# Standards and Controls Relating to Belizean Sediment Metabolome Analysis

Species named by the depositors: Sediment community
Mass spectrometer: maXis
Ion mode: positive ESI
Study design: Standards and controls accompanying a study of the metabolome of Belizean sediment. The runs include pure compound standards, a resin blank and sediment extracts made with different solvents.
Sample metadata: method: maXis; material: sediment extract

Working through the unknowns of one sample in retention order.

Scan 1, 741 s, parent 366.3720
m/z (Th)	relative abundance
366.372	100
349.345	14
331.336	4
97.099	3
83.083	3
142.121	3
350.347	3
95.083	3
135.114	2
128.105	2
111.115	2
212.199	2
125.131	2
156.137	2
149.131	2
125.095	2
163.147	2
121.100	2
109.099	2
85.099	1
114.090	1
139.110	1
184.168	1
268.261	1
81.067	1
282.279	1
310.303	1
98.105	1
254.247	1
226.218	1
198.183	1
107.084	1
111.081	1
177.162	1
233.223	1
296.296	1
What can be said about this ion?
Probably FA 24:1 amide, C24H47NO, as [M+H]+.
Peak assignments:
- 366.372 C24H48NO+ precursor
- 349.345 C24H45O+ (loss of NH3)
- 268.261 C17H34NO+ (loss of C7H14)
- 254.247 C16H32NO+
- 212.199 C13H26NO+
- 198.183 C12H24NO+
- 184.168 C11H22NO+
- 163.147 C12H19+
- 156.137 C9H18NO+
- 149.131 C11H17+
- 142.121 C8H16NO+
- 139.110 C9H15O+
- 128.105 C7H14NO+
- 125.095 C8H13O+
- 121.100 C9H13+
- 114.090 C6H12NO+
- 111.115 C8H15+

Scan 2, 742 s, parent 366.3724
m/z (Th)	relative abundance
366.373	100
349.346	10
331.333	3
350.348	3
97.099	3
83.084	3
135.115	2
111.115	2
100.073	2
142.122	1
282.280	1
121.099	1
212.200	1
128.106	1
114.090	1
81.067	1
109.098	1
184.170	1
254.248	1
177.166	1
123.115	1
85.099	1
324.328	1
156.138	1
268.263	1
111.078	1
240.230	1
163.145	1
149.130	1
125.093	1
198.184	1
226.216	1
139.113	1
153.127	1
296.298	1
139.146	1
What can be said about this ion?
Composition C24H48NO+; not identified further. A better scan would help confirm this.

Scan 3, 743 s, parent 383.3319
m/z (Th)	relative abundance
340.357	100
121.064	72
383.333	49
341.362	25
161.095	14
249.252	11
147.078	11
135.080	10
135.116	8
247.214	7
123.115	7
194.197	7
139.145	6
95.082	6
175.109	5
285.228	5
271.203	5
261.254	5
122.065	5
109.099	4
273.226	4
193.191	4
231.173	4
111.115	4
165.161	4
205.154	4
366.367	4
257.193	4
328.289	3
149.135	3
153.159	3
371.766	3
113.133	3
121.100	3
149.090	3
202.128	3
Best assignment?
Tentative composition C27H43O+. A better scan would help confirm this. Much of the strong signal is not assigned to this ion.

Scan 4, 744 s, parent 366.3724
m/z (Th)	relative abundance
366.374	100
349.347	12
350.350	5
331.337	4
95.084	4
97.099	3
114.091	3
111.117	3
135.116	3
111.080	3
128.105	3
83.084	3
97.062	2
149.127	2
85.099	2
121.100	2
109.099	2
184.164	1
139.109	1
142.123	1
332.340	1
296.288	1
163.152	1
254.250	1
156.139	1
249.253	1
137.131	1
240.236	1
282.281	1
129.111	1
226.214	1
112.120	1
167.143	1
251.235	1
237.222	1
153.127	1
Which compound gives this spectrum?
Low-mass fragments fit 153.127 C10H17O+, 149.127 C6H17N2O2+, 137.131 C10H17+, 135.116 C10H15+, 114.091 C6H12NO+, 111.080 C7H11O+, 83.084 C6H11+. No confident formula. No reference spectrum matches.

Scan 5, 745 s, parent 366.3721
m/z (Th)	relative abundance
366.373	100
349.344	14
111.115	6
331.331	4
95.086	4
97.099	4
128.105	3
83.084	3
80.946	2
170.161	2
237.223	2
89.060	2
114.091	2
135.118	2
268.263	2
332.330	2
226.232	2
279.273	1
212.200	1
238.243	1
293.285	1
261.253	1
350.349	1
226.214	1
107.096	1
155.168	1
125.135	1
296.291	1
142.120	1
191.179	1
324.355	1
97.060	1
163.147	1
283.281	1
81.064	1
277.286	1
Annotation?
Precursor loses NH3 to 349.344. Low-mass fragments fit 163.147 C12H19+, 114.091 C6H12NO+, 95.086 C7H11+. No confident formula. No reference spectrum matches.

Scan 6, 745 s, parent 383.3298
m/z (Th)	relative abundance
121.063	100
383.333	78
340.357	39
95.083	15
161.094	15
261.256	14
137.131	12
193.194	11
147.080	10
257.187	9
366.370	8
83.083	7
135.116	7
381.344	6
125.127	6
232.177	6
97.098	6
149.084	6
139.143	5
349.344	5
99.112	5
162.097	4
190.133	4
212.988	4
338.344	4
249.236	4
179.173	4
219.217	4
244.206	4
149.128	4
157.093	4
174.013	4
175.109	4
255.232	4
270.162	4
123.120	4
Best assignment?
Low-mass fragments fit 137.131 C10H17+, 135.116 C10H15+. No confident formula. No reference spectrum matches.

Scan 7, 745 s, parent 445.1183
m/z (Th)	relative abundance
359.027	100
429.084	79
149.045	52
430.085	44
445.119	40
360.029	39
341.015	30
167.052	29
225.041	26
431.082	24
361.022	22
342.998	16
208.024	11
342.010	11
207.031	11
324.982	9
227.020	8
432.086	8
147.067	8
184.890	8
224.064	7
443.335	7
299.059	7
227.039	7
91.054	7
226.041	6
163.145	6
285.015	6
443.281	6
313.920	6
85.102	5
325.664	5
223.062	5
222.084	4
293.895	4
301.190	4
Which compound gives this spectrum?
Reads as siloxane background ion. A better scan would help confirm this.

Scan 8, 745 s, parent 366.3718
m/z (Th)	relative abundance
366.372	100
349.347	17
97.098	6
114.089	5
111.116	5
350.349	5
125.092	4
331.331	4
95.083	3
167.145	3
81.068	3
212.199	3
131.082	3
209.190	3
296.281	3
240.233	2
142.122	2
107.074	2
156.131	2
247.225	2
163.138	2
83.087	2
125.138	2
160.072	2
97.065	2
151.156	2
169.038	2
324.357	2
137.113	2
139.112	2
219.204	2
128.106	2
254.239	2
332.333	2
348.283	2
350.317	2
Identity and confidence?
Tentative composition C24H48NO+.

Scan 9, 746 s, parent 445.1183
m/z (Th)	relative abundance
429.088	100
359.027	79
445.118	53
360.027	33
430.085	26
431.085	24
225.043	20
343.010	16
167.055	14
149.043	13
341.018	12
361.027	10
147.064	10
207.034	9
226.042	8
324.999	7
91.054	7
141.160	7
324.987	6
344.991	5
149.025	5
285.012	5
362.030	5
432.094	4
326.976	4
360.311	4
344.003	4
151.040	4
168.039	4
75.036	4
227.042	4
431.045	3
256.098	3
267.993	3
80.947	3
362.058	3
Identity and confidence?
Reads as siloxane background ion.

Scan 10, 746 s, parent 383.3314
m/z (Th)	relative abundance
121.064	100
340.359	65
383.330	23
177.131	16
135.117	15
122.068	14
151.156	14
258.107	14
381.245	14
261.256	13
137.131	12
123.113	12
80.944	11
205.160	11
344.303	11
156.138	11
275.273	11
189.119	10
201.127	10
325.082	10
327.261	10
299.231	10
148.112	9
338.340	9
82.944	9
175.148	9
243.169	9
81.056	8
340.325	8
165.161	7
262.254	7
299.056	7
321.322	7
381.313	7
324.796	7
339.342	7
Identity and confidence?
Tentative composition C27H43O+. A better scan would help confirm this.

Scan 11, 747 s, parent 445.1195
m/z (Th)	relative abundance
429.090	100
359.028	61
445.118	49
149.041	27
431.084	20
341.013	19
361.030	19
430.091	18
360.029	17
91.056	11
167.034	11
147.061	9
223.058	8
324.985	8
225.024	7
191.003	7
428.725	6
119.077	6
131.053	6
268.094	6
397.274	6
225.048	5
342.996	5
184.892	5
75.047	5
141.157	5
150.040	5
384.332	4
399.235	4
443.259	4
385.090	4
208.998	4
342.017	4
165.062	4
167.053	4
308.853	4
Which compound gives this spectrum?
Reads as siloxane background ion. A better scan would help confirm this.

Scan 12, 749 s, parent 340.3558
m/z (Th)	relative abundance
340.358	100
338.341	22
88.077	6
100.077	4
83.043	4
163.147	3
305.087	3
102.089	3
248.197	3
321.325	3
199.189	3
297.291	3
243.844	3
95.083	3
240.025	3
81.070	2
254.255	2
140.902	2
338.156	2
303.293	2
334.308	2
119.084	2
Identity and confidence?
Low-mass fragments fit 81.070 C6H9+. No confident formula. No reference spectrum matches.

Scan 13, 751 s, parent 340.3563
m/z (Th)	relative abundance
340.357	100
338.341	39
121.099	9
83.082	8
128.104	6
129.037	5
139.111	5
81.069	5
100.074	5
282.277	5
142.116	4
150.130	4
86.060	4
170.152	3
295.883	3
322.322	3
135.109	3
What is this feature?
Ranked ion formulas (unconfirmed): C22H46NO+ (43% of fragment height). If right, neutral C22H45NO, [M+H]+. If C22H46NO+: peaks explained: 282.277 C18H36NO+, 139.111 C9H15O+, 86.060 C4H8NO+, 81.069 C6H9+. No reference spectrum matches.

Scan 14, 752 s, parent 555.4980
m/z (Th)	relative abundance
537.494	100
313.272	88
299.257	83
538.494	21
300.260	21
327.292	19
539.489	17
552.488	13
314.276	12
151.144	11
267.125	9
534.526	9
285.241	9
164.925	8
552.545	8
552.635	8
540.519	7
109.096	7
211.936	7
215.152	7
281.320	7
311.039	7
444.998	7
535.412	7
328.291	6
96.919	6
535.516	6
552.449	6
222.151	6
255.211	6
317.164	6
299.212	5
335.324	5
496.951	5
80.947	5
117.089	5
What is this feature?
Tentative composition C34H67O5+.

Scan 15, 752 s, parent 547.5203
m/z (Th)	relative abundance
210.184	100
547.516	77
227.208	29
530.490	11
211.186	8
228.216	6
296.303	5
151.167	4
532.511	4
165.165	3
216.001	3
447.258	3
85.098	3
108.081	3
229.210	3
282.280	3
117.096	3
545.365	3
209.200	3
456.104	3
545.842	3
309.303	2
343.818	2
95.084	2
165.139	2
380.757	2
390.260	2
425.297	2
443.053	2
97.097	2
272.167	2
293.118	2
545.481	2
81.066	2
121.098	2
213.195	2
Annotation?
Precursor loses NH3 to 530.490. Ranked ion formulas (unconfirmed): C35H67N2O2+ (29% of fragment height). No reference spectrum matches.
